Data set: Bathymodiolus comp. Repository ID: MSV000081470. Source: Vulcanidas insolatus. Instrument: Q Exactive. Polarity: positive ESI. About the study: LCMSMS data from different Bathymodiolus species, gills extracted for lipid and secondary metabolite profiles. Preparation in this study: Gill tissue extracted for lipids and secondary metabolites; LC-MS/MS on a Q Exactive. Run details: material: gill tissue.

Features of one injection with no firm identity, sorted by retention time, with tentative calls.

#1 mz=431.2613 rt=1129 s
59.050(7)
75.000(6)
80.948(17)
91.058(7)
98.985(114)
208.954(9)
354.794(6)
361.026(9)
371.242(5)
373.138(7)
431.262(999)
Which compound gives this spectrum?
Ion formula probably C20H40NaO8+. This ion alone may not settle the call.
Assigned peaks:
431.262 precursor
371.242 C18H36NaO6+ (C2H4O2 lost)
59.050 C3H7O+

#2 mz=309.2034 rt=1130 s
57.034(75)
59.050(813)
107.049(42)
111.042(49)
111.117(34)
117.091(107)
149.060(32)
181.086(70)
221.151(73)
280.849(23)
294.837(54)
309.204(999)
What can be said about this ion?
Tentatively 2,2,4-Trimethyl-1,3-pentadienol diisobutyrate, CC(C)C(=O)OCC(C)(C)C(OC(=O)C(C)C)C(C)C (C16H30O4, [M+Na]+).
Chance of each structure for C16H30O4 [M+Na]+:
2,2,4-Trimethyl-1,3-pentadienol diisobutyrate, CC(C)C(=O)OCC(C)(C)C(OC(=O)C(C)C)C(C)C, p=0.52
other, p=0.48
Assigned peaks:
309.204 precursor
221.151 C12H22NaO2+ (C4H8O2 lost)
117.091 C6H13O2+ (C10H17NaO2 lost)
111.117 C8H15+ (C8H15NaO4 lost)
111.042 C4H8NaO2+ (C12H22O2 lost)
107.049 C7H7O+
59.050 C3H7O+
57.034 C3H5O+

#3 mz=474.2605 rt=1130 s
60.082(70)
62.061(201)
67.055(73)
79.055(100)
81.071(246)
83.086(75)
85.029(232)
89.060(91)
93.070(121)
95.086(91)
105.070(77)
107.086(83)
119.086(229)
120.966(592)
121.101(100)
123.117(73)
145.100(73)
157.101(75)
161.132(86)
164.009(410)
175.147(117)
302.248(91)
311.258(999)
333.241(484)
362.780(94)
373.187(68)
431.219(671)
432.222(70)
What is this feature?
By mass alone: 123.117 C9H15+, 121.101 C9H13+, 119.086 C9H11+, 107.086 C8H11+, 105.070 C8H9+, 95.086 C7H11+, 93.070 C7H9+, 89.060 C4H9O2+, 85.029 C4H5O2+, 83.086 C6H11+, 81.071 C6H9+, 79.055 C6H7+, 67.055 C5H7+. No formula scored well. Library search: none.

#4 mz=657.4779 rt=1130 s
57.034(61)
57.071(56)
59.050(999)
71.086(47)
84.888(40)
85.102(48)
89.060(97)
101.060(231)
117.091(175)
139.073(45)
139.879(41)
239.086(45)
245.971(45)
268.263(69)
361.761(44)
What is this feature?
Tentatively PPG (11), CC(O)COC(C)COC(C)COC(C)COC(C)COC(C)COC(C)COC(C)COC(C)COC(C)COC(C)CO (C33H68O12, [M+H]+). Class: Organooxygen compounds.
Chance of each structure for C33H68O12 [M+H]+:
PPG (11), CC(O)COC(C)COC(C)COC(C)COC(C)COC(C)COC(C)COC(C)COC(C)COC(C)COC(C)CO, p=0.68
other, p=0.32
Assigned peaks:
117.091 C6H13O2+
101.060 C5H9O2+
89.060 C4H9O2+
85.102 C6H13+
71.086 C5H11+
59.050 C3H7O+
57.071 C4H9+
57.034 C3H5O+

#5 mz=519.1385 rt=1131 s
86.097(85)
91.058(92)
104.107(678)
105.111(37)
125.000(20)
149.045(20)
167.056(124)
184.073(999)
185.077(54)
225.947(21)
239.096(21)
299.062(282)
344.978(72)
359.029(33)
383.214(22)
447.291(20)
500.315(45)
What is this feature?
Likely metal adduct ion.

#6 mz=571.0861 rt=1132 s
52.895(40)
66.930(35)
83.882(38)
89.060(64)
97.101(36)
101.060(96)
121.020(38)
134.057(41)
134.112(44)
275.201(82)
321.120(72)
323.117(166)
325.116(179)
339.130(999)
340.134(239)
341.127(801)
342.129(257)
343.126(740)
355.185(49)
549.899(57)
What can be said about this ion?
By mass alone: 101.060 C5H9O2+, 89.060 C4H9O2+. No formula scored well. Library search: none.

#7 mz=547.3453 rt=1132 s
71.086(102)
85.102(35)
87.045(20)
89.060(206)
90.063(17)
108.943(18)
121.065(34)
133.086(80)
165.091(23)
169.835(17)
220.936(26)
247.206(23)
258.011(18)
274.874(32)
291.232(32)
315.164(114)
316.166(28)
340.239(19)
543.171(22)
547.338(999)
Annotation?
By mass alone: 133.086 C6H13O3+, 121.065 C8H9O+, 89.060 C4H9O2+, 87.045 C4H7O2+, 85.102 C6H13+, 71.086 C5H11+. No formula scored well. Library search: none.

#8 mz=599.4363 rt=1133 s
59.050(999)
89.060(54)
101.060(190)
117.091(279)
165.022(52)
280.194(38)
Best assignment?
[M+H]+ of C30H62O11; a weak lead is CC(O)COC(C)COC(C)COC(C)COC(C)COCC(C)OCC(C)OCC(C)OCC(C)OCC(C)O or something close to it. Class: Organooxygen compounds.
Chance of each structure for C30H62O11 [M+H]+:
PPG (10), CC(O)COC(C)COC(C)COC(C)COC(C)COC(C)COC(C)COC(C)COC(C)COC(C)CO, p=0.30
CC(O)COC(C)COC(C)COC(C)COC(C)COCC(C)OCC(C)OCC(C)OCC(C)OCC(C)O, p=0.13
other, p=0.57
Assigned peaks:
117.091 C6H13O2+
101.060 C5H9O2+
89.060 C4H9O2+
59.050 C3H7O+

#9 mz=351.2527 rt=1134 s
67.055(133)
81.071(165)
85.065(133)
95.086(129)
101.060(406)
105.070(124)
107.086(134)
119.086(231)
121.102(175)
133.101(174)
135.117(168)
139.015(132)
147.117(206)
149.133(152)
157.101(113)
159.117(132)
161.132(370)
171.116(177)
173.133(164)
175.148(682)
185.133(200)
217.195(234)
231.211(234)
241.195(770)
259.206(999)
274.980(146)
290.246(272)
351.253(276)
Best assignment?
Tentatively the lipid MG 18:4 (C21H34O4, [M+H]+).
Assigned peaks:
351.253 precursor
259.206 C18H27O+ (C3H8O3 lost)
241.195 C18H25+ (C3H10O4 lost)
231.211 C17H27+ (C4H8O4 lost)
217.195 C16H25+ (C5H10O4 lost)
185.133 C14H17+ (C7H18O4 lost)
175.148 C13H19+ (C8H16O4 lost)
173.133 C13H17+ (C8H18O4 lost)
171.116 C13H15+ (C8H20O4 lost)
161.132 C12H17+ (C9H18O4 lost)
159.117 C12H15+ (C9H20O4 lost)
157.101 C12H13+ (C9H22O4 lost)
149.133 C11H17+
147.117 C11H15+
135.117 C10H15+
133.101 C10H13+
121.102 C9H13+
119.086 C9H11+
107.086 C8H11+
105.070 C8H9+
101.060 C5H9O2+
95.086 C7H11+
85.065 C5H9O+
81.071 C6H9+
67.055 C5H7+

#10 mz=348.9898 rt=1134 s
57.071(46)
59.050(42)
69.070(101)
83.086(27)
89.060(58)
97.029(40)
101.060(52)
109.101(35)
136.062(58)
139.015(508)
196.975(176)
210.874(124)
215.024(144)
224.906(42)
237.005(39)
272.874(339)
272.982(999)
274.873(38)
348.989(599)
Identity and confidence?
Likely Tris(1-chloro-2-propyl)phosphate, CC(CCl)OP(=O)(OC(C)CCl)OC(C)CCl or a close isomer (C9H18Cl3O4P, [M+Na]+). Class: Organic phosphoric acids and derivatives.
Chance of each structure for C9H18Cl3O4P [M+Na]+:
Tris(1-chloro-2-propyl)phosphate, CC(CCl)OP(=O)(OC(C)CCl)OC(C)CCl, p=0.47
Tris(3-chloropropyl) phosphate, O=P(OCCCCl)(OCCCCl)OCCCCl, p=0.09
Tris(2-chloropropyl) phosphate, CC(Cl)COP(=O)(OCC(C)Cl)OCC(C)Cl, p=0.06
bis(1-chloropropan-2-yl) 2-chloropropyl phosphate, CC(Cl)COP(=O)(OC(C)CCl)OC(C)CCl, p=0.05
other, p=0.33
Assigned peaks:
348.989 precursor
272.982 C6H13Cl2NaO4P+ (C3H5Cl lost)
69.070 C5H9+
59.050 C3H7O+
57.071 C4H9+

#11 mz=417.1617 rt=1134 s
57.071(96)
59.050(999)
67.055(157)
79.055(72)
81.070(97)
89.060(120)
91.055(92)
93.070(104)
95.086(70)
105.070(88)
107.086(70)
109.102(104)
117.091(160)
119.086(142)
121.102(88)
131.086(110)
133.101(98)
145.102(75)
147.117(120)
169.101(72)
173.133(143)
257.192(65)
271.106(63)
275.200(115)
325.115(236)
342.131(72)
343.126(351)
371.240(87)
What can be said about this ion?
By mass alone: 173.133 C13H17+, 169.101 C13H13+, 147.117 C11H15+, 145.102 C11H13+, 133.101 C10H13+, 131.086 C10H11+, 121.102 C9H13+, 119.086 C9H11+, 117.091 C6H13O2+, 109.102 C8H13+, 107.086 C8H11+, 105.070 C8H9+, 95.086 C7H11+, 93.070 C7H9+, 91.055 C7H7+, 89.060 C4H9O2+, 81.070 C6H9+, 79.055 C6H7+, 67.055 C5H7+, 57.071 C4H9+. No formula scored well. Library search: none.

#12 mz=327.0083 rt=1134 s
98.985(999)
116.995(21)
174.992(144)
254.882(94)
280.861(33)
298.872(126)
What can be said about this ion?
Ion formula probably C9H19Cl3O4P+.

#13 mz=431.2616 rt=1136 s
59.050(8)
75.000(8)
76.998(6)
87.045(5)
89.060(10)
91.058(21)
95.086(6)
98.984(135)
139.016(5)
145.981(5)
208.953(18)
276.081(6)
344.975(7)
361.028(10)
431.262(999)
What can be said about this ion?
Ion C20H40NaO8+, likely [M+Na]+ of C20H40O8; structure open. Class: Carboxylic acids and derivatives. This ion alone may not settle the call.
Assigned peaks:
431.262 precursor
95.086 C7H11+
89.060 C4H9O2+
59.050 C3H7O+

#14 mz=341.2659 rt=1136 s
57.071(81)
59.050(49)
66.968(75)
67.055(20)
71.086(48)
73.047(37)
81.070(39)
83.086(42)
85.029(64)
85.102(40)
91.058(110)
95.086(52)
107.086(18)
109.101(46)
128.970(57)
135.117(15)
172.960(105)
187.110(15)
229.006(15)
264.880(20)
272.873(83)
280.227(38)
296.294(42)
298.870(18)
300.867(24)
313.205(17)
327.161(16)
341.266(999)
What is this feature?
Ion formula probably C18H38NaO4+.

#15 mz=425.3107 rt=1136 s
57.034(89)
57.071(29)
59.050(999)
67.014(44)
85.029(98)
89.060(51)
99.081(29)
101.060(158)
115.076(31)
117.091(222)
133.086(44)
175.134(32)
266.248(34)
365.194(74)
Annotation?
[M+H]+ of C21H44O8, probably PPG (7), CC(O)COC(C)COC(C)COC(C)COC(C)COC(C)COC(C)CO. Class: Organooxygen compounds.
Chance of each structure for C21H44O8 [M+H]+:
PPG (7), CC(O)COC(C)COC(C)COC(C)COC(C)COC(C)COC(C)CO, p=0.71
other, p=0.29
Assigned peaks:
133.086 C6H13O3+
117.091 C6H13O2+
101.060 C5H9O2+
89.060 C4H9O2+
85.029 C4H5O2+
59.050 C3H7O+
57.034 C3H5O+

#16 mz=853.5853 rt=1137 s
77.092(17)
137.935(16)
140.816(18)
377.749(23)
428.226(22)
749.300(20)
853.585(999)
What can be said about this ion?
Ion formula probably C42H86NaO15+. This ion alone may not settle the call.

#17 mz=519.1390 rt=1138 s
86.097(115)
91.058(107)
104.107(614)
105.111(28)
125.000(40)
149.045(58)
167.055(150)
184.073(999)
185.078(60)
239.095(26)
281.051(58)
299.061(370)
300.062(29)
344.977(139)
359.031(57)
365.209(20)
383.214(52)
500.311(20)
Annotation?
Likely metal adduct ion.

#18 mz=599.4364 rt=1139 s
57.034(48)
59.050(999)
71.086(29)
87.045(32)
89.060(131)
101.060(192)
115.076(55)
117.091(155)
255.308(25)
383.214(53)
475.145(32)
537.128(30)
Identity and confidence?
[M+H]+ of C30H62O11; a weak lead is CC(O)COC(C)COC(C)COC(C)COC(C)COCC(C)OCC(C)OCC(C)OCC(C)OCC(C)O or something close to it. Class: Organooxygen compounds.
Chance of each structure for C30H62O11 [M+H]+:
PPG (10), CC(O)COC(C)COC(C)COC(C)COC(C)COC(C)COC(C)COC(C)COC(C)COC(C)CO, p=0.30
CC(O)COC(C)COC(C)COC(C)COC(C)COCC(C)OCC(C)OCC(C)OCC(C)OCC(C)O, p=0.13
other, p=0.57
Assigned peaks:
117.091 C6H13O2+
115.076 C6H11O2+
101.060 C5H9O2+
89.060 C4H9O2+
59.050 C3H7O+
57.034 C3H5O+

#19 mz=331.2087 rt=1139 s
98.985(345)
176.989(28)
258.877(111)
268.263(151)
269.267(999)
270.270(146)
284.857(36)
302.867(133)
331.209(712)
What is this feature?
Composition C15H32NaO6+; not identified further. This ion alone may not settle the call. Much of the strong signal is not assigned to this ion.
